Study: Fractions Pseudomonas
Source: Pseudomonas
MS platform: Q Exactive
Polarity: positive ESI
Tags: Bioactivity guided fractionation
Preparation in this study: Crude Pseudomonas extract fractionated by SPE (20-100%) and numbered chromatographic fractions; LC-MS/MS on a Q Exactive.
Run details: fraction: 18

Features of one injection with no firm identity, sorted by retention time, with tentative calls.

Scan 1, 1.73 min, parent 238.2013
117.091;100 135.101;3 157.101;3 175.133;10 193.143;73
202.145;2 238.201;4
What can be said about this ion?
Best ion formula, uncertain: C11H28NO4+. Likely class: Organooxygen compounds. Confidence 0.67.
Fragment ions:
238.201 C11H28NO4+ precursor
193.143 C9H21O4+ (C2H7N lost)
175.133 C9H19O3+ (C2H9NO lost)
117.091 C6H13O2+ (C5H15NO2 lost)
Structure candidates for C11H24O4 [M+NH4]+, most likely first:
1-[1-(1-ethoxypropan-2-yloxy)propan-2-yloxy]propan-2-ol, CCOCC(C)OCC(C)OCC(C)O 0.13
3-[3-(3-ethoxypropoxy)propoxy]propan-1-ol, CCOCCCOCCCOCCCO 0.05
other 0.82

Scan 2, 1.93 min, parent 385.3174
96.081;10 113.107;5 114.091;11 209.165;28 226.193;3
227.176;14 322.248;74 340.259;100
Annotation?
Neutral losses: C2H7N to 340.259. Tentative formulas, best first: C20H41N4O3+ (score 0.70, explains 97%). Top candidate: [M+H]+ of C20H40N4O3. Under C20H41N4O3+: fragment formulas: 340.259 C18H34N3O3+, 322.248 C18H32N3O2+, 227.176 C12H23N2O2+, 209.165 C12H21N2O+, 114.091 C6H12NO+, 113.107 C6H13N2+, 96.081 C6H10N+.

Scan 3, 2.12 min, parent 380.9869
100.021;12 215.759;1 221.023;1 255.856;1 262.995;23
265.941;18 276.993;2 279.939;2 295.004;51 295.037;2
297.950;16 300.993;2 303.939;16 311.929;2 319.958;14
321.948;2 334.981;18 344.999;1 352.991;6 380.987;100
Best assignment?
Neutral losses: CO to 352.991, CH2O2 to 334.981.

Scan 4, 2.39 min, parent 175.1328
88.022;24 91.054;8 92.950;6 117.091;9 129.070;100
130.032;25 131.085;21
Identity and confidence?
Best ion formula, uncertain: C9H19O3+. Much of the strong signal is not assigned to this ion.

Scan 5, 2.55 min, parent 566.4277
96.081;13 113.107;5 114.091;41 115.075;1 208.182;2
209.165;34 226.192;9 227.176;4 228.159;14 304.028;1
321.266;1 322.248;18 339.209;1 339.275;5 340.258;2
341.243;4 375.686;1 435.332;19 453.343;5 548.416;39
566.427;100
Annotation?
[M+H]+ of C30H55N5O5; best candidate, uncertain: O=C1CCCCCNC(=O)CCCCCNC(=O)CCCCCNC(=O)CCCCCNC(=O)CCCCCN1. Confidence 0.58.
Fragment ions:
566.427 C30H56N5O5+ precursor
548.416 C30H54N5O4+ (H2O lost)
453.343 C24H45N4O4+ (C6H11NO lost)
435.332 C24H43N4O3+ (C6H13NO2 lost)
341.243 C18H33N2O4+
340.258 C18H34N3O3+
339.275 C18H35N4O2+
322.248 C18H32N3O2+
228.159 C12H22NO3+
227.176 C12H23N2O2+
226.192 C12H24N3O+
209.165 C12H21N2O+
208.182 C12H22N3+
114.091 C6H12NO+
113.107 C6H13N2+
96.081 C6H10N+
Structure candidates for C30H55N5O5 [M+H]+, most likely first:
O=C1CCCCCNC(=O)CCCCCNC(=O)CCCCCNC(=O)CCCCCNC(=O)CCCCCN1 0.58
other 0.42

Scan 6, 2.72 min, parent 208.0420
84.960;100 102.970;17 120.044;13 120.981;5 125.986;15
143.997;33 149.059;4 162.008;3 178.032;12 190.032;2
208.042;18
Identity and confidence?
Reads as calcium adduct ion (CaC4H14N3O2S+). Confidence 0.56.

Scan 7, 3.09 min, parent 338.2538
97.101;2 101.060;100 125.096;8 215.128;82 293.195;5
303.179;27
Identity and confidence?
Fragments with one fitting formula: 125.096 C8H13O+, 101.060 C5H9O2+. Tentative formulas, best first: C16H36NO6+ (score 0.30, explains 44%).

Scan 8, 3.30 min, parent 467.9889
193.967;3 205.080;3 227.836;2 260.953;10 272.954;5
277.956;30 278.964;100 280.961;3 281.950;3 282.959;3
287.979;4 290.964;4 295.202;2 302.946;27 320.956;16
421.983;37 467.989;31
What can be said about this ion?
Likely inorganic or metal-containing ion. Confidence 0.80.

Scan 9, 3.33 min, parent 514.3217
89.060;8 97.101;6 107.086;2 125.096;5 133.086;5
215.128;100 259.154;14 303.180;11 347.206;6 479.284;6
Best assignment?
C23H48NO11+; most likely C23H44O11 as [M+NH4]+. No structure assigned. Confidence 0.88.
Fragment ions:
479.284 C23H43O10+ (H2O + NH3 lost)
259.154 C13H23O5+
215.128 C11H19O4+
133.086 C6H13O3+
125.096 C8H13O+
97.101 C7H13+
89.060 C4H9O2+
Structure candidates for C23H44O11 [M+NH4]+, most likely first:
O=C(O)CCCCCCCC(=O)OCCOCCOCCOCCOCCOCCOCCO (in silico) 0.15
O=C(CCCCCCCC(=O)OCCOCCOCCOCCO)OCCOCCOCCO (in silico) 0.07
other 0.78

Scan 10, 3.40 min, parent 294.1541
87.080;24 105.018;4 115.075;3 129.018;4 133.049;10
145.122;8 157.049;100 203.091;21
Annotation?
[M+NH4]+ of C12H20O7, probably Triethyl citrate, CCOC(=O)CC(O)(CC(=O)OCC)C(=O)OCC. Likely class: Carboxylic acids and derivatives. Confidence 0.86.
Fragment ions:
203.091 C9H15O5+ (C3H9NO2 lost)
157.049 C7H9O4+ (C5H15NO3 lost)
145.122 C8H17O2+ (C4H7NO5 lost)
133.049 C5H9O4+ (C7H15NO3 lost)
129.018 C5H5O4+ (C7H19NO3 lost)
105.018 C3H5O4+ (C9H19NO3 lost)
87.080 C5H11O+
Structure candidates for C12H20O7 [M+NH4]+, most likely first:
Triethyl citrate, CCOC(=O)CC(O)(CC(=O)OCC)C(=O)OCC 0.86
other 0.14

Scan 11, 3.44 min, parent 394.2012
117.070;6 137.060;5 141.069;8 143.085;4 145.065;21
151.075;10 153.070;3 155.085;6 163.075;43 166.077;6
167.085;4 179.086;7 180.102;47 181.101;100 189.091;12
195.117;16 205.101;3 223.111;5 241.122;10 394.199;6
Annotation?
Tentative formulas, best first: C24H28NO4+ (score 0.88, explains 98%); C16H32N3O6S+ (score 0.10, explains 100%). Under C24H28NO4+: fragment formulas: 241.122 C16H17O2+, 223.111 C16H15O+, 195.117 C15H15+, 189.091 C12H13O2+, 181.101 C14H13+, 180.102 C10H14NO2+, 179.086 C14H11+, 163.075 C10H11O2+, 155.085 C12H11+, 151.075 C9H11O2+, 145.065 C10H9O+, 143.085 C11H11+, 141.069 C11H9+, 137.060 C8H9O2+, 117.070 C9H9+.

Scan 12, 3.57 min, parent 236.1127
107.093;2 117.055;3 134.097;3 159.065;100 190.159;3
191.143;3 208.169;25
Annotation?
[M+NH4]+ of C9H14O6, probably triacetin, CC(=O)OCC(COC(C)=O)OC(C)=O. Confidence 0.80.
Fragment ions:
159.065 C7H11O4+ (C2H7NO2 lost)
Structure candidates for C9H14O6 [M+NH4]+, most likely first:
triacetin, CC(=O)OCC(COC(C)=O)OC(C)=O 0.80
1,1-diacetyloxypropan-2-yl acetate, CC(=O)OC(C)C(OC(C)=O)OC(C)=O 0.06
[2-acetyloxy-2-(2-oxopropoxy)ethyl] acetate, CC(=O)COC(COC(C)=O)OC(C)=O 0.03
other 0.11

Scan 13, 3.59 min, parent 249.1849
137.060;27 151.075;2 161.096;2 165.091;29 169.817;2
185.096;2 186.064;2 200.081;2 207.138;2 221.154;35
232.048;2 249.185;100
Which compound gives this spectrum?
C16H25O2+; most likely C16H24O2 as [M+H]+. No structure assigned. Confidence 0.70.
Fragment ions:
249.185 C16H25O2+ precursor
221.154 C14H21O2+ (C2H4 lost)
207.138 C13H19O2+ (C3H6 lost)
165.091 C10H13O2+ (C6H12 lost)
161.096 C11H13O+ (C5H12O lost)
151.075 C9H11O2+ (C7H14 lost)
137.060 C8H9O2+ (C8H16 lost)
Structure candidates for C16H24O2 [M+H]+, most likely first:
2-hexyl-6-methoxy-4-prop-2-enylphenol, C=CCc1cc(CCCCCC)c(O)c(OC)c1 0.15
3-hexyl-2-methoxy-4-prop-2-enylphenol, C=CCc1ccc(O)c(OC)c1CCCCCC 0.04
other 0.81

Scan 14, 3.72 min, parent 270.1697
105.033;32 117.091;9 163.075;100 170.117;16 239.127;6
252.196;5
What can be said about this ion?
C14H24NO4+; most likely C14H20O4 as [M+NH4]+. No structure assigned. Much of the strong signal is not assigned to this ion.

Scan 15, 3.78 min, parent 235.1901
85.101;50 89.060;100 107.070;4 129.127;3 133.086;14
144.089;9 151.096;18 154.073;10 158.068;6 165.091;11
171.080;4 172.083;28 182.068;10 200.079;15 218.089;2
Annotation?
Best ion formula, uncertain: C12H27O4+. This spectrum alone may not be enough to confirm it. Confidence 0.84.
Fragment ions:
151.096 C6H15O4+ (C6H12 lost)
133.086 C6H13O3+ (C6H14O lost)
89.060 C4H9O2+ (C8H18O2 lost)
85.101 C6H13+ (C6H14O4 lost)
Structure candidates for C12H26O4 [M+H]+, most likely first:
2-[2-(2-hexoxyethoxy)ethoxy]ethanol, CCCCCCOCCOCCOCCO 0.39
2-[2-[2-(4-methylpentoxy)ethoxy]ethoxy]ethanol, CC(C)CCCOCCOCCOCCO 0.08
other 0.53

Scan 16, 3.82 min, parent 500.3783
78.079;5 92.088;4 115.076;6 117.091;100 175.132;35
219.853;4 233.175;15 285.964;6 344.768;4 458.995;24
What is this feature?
[M+NH4]+ of C24H50O9, probably PPG (8), CC(O)COC(C)COC(C)COC(C)COC(C)COC(C)COC(C)COC(C)CO. Likely class: Organooxygen compounds. Confidence 0.77.
Fragment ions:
233.175 C12H25O4+
175.132 C9H19O3+
117.091 C6H13O2+
115.076 C6H11O2+
Structure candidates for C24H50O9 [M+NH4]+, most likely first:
PPG (8), CC(O)COC(C)COC(C)COC(C)COC(C)COC(C)COC(C)COC(C)CO 0.77
other 0.23

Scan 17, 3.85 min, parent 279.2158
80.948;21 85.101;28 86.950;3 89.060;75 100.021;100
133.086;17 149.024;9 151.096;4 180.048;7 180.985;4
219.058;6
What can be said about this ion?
Best ion formula, uncertain: C14H31O5+. Confidence 0.63.
Fragment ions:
133.086 C6H13O3+ (C8H18O2 lost)
89.060 C4H9O2+ (C10H22O3 lost)
85.101 C6H13+ (C8H18O5 lost)

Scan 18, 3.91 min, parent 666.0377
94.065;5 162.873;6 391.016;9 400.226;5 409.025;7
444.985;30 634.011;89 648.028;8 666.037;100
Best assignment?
Neutral losses: CH4O to 634.011. Fragments with one fitting formula: 94.065 C6H8N+. Tentative formulas, best first: C20H21NNaO23+ (score 0.34, explains 84%).

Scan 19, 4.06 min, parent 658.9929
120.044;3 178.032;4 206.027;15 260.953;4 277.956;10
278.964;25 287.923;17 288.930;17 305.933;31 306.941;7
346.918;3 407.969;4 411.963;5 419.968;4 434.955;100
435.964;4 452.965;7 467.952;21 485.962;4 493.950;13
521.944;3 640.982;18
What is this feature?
Likely inorganic or metal-containing ion. Confidence 0.80.

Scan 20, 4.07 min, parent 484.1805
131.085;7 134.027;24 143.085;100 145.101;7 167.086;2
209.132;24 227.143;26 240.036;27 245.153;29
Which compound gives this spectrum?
Fragments with one fitting formula: 145.101 C11H13+, 143.085 C11H11+, 131.085 C10H11+.

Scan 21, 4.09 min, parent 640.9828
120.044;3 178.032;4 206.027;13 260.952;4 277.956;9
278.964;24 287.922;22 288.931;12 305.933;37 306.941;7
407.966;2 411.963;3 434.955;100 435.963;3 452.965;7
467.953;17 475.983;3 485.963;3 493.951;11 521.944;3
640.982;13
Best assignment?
Likely inorganic or metal-containing ion. Confidence 0.80.

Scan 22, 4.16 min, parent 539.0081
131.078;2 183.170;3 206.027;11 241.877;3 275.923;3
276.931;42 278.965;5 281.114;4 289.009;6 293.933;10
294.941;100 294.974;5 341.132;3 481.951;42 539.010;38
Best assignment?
Likely inorganic or metal-containing ion. Confidence 0.80.
